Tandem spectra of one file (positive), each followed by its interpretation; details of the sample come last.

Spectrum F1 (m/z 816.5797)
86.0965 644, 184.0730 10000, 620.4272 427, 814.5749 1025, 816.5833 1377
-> Best ion formula, uncertain: C44H83NO10P+. This scan alone may not settle the call. Estimated probability 0.82. RT = 23.3 min.
Peaks:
- m/z 620.4272 C32H63NO8P+
- m/z 86.0965 C5H12N+

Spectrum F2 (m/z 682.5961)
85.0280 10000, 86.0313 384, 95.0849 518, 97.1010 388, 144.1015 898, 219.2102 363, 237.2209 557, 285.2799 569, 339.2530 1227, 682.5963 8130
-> Candidate ion formulas, none certain: C41H80NO6+ (90% of fragment height). Under C41H80NO6+: assigned ions: 339.2530 C20H35O4+, 237.2209 C16H29O+, 95.0849 C7H11+, 85.0280 C4H5O2+. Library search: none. RT = 23.4 min

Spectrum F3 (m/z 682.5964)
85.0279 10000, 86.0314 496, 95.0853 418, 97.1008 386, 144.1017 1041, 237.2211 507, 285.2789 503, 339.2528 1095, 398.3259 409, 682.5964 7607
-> Candidate ion formulas, none certain: C41H80NO6+ (95% of fragment height). Under C41H80NO6+: assigned ions: 398.3259 C23H44NO4+, 339.2528 C20H35O4+, 285.2789 C18H37O2+, 237.2211 C16H29O+, 95.0853 C7H11+, 85.0279 C4H5O2+. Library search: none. RT = 23.5 min

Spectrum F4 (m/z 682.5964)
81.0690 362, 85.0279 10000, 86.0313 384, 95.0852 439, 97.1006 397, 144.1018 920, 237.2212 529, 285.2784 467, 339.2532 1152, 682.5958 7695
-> Candidate ion formulas, none certain: C41H80NO6+ (96% of fragment height). Under C41H80NO6+: peaks explained: 339.2532 C20H35O4+, 285.2784 C18H37O2+, 237.2212 C16H29O+, 95.0852 C7H11+, 85.0279 C4H5O2+. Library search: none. RT = 23.5 min

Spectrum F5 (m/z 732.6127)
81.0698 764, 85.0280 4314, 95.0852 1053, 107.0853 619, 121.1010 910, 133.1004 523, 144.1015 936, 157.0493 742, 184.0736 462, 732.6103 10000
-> Candidate ion formulas, none certain: C45H82NO6+ (93% of fragment height). Under C45H82NO6+: peaks explained: 157.0493 C7H9O4+, 133.1004 C10H13+, 121.1010 C9H13+, 107.0853 C8H11+, 95.0852 C7H11+, 85.0280 C4H5O2+, 81.0698 C6H9+. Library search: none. RT = 23.5 min

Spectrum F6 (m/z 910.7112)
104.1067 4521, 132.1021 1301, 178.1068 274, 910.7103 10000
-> Best ion formula, uncertain: C56H96NO8+. RT = 23.5 min.
Peaks:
- m/z 910.7103 precursor
- m/z 178.1068 C7H16NO4+
- m/z 132.1021 C6H14NO2+
- m/z 104.1067 C5H14NO+

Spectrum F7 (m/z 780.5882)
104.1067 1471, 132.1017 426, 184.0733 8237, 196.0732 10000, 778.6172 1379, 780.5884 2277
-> Best ion formula, uncertain: C45H83NO7P+. Estimated probability 0.65. RT = 23.5 min.
Peaks:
- m/z 780.5884 precursor
- m/z 196.0732 C6H15NO4P+
- m/z 132.1017 C6H14NO2+
- m/z 104.1067 C5H14NO+

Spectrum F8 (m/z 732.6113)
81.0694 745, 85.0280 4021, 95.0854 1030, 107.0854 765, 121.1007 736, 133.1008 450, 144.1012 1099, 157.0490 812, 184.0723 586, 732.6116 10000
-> Candidate ion formulas, none certain: C45H82NO6+ (100% of fragment height). Under C45H82NO6+: peaks explained: 157.0490 C7H9O4+, 133.1008 C10H13+, 121.1007 C9H13+, 107.0854 C8H11+, 95.0854 C7H11+, 85.0280 C4H5O2+, 81.0694 C6H9+. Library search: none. RT = 23.5 min

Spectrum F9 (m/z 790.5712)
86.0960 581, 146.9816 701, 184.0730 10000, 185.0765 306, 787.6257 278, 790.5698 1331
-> Best ion formula, uncertain: C44H82NNaO7P+. Estimated probability 0.74. RT = 23.5 min.
Peaks:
- m/z 790.5698 precursor
- m/z 146.9816 C2H5NaO4P+
- m/z 86.0960 C5H12N+

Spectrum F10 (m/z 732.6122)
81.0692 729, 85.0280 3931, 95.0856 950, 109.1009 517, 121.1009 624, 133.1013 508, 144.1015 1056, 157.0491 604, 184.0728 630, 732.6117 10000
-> Candidate ion formulas, none certain: C45H82NO6+ (100% of fragment height). Under C45H82NO6+: main product ions: 157.0491 C7H9O4+, 133.1013 C10H13+, 121.1009 C9H13+, 109.1009 C8H13+, 95.0856 C7H11+, 85.0280 C4H5O2+, 81.0692 C6H9+. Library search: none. RT = 23.5 min

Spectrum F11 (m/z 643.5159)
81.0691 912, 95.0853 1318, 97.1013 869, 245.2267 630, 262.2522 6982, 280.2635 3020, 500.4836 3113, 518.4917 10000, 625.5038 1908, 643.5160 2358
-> Likely formula C36H71N2O5P ([M+H]+, ion C36H72N2O5P+). Estimated probability 0.73. RT = 23.6 min.
Structure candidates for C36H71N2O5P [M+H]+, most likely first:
- CCCCCCCCCC=CCCC=CC(O)C(COP(=O)(O)CCN)NC(=O)CCCCCCCCCCCCCCC, p=0.35
- not listed, p=0.65
Peaks:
- m/z 643.5160 precursor
- m/z 625.5038 C36H70N2O4P+ (loss of H2O)
- m/z 518.4917 C34H64NO2+
- m/z 500.4836 C34H62NO+
- m/z 280.2635 C18H34NO+
- m/z 262.2522 C18H32N+
- m/z 245.2267 C18H29+
- m/z 97.1013 C7H13+
- m/z 95.0853 C7H11+
- m/z 81.0691 C6H9+

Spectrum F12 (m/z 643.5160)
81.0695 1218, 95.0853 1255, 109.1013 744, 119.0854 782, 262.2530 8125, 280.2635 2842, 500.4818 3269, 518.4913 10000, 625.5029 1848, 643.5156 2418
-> Likely formula C36H71N2O5P ([M+H]+, ion C36H72N2O5P+). Estimated probability 0.73. RT = 23.6 min.
Structure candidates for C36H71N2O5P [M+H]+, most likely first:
- CCCCCCCCCC=CCCC=CC(O)C(COP(=O)(O)CCN)NC(=O)CCCCCCCCCCCCCCC, p=0.35
- not listed, p=0.65
Peaks:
- m/z 643.5156 precursor
- m/z 625.5029 C36H70N2O4P+ (loss of H2O)
- m/z 518.4913 C34H64NO2+
- m/z 500.4818 C34H62NO+
- m/z 280.2635 C18H34NO+
- m/z 262.2530 C18H32N+
- m/z 119.0854 C9H11+
- m/z 109.1013 C8H13+
- m/z 95.0853 C7H11+
- m/z 81.0695 C6H9+

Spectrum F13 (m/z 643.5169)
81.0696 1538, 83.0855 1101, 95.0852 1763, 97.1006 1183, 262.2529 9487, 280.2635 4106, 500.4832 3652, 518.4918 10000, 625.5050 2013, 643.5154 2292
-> Likely formula C36H71N2O5P ([M+H]+, ion C36H72N2O5P+). Estimated probability 0.73. RT = 23.8 min.
Structure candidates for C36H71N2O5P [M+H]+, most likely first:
- CCCCCCCCCC=CCCC=CC(O)C(COP(=O)(O)CCN)NC(=O)CCCCCCCCCCCCCCC, p=0.35
- not listed, p=0.65
Peaks:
- m/z 643.5154 precursor
- m/z 625.5050 C36H70N2O4P+ (loss of H2O)
- m/z 518.4918 C34H64NO2+
- m/z 500.4832 C34H62NO+
- m/z 280.2635 C18H34NO+
- m/z 262.2529 C18H32N+
- m/z 97.1006 C7H13+
- m/z 95.0852 C7H11+
- m/z 83.0855 C6H11+
- m/z 81.0696 C6H9+

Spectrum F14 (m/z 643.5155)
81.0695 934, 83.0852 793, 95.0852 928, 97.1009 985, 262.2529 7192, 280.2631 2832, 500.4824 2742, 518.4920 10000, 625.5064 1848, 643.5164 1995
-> Likely formula C36H71N2O5P ([M+H]+, ion C36H72N2O5P+). Estimated probability 0.73. RT = 23.9 min.
Structure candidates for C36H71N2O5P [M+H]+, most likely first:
- CCCCCCCCCC=CCCC=CC(O)C(COP(=O)(O)CCN)NC(=O)CCCCCCCCCCCCCCC, p=0.35
- not listed, p=0.65
Peaks:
- m/z 643.5164 precursor
- m/z 625.5064 C36H70N2O4P+ (loss of H2O)
- m/z 518.4920 C34H64NO2+
- m/z 500.4824 C34H62NO+
- m/z 280.2631 C18H34NO+
- m/z 262.2529 C18H32N+
- m/z 97.1009 C7H13+
- m/z 95.0852 C7H11+
- m/z 83.0852 C6H11+
- m/z 81.0695 C6H9+

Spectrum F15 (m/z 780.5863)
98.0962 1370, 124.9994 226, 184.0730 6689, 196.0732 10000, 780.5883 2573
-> Best ion formula, uncertain: C45H83NO7P+. RT = 23.9 min.
Peaks:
- m/z 780.5883 precursor
- m/z 196.0732 C6H15NO4P+
- m/z 98.0962 C6H12N+

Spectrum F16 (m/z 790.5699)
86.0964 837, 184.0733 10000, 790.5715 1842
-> Likely formula C46H80NO7P ([M+H]+, ion C46H81NO7P+). Estimated probability 0.78. RT = 24.1 min.
Peaks:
- m/z 790.5715 precursor
- m/z 86.0964 C5H12N+

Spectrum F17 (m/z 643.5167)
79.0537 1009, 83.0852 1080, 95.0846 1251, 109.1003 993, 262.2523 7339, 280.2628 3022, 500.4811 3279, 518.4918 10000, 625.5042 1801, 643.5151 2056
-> Likely formula C36H71N2O5P ([M+H]+, ion C36H72N2O5P+). Estimated probability 0.73. RT = 24.1 min.
Structure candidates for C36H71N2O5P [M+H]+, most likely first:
- CCCCCCCCCC=CCCC=CC(O)C(COP(=O)(O)CCN)NC(=O)CCCCCCCCCCCCCCC, p=0.35
- not listed, p=0.65
Peaks:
- m/z 643.5151 precursor
- m/z 625.5042 C36H70N2O4P+ (loss of H2O)
- m/z 518.4918 C34H64NO2+
- m/z 500.4811 C34H62NO+
- m/z 280.2628 C18H34NO+
- m/z 262.2523 C18H32N+
- m/z 109.1003 C8H13+
- m/z 95.0846 C7H11+
- m/z 83.0852 C6H11+
- m/z 79.0537 C6H7+

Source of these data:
Organism or sample type: Orbicella faveolata
MS platform: impact II
Preparation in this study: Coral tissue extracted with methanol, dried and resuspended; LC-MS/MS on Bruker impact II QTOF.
Health: healthy (SCTLD absent)
Material: coral tissue extract
Treatment: amoxicillin
Setting: ECA
Time: Fall
Data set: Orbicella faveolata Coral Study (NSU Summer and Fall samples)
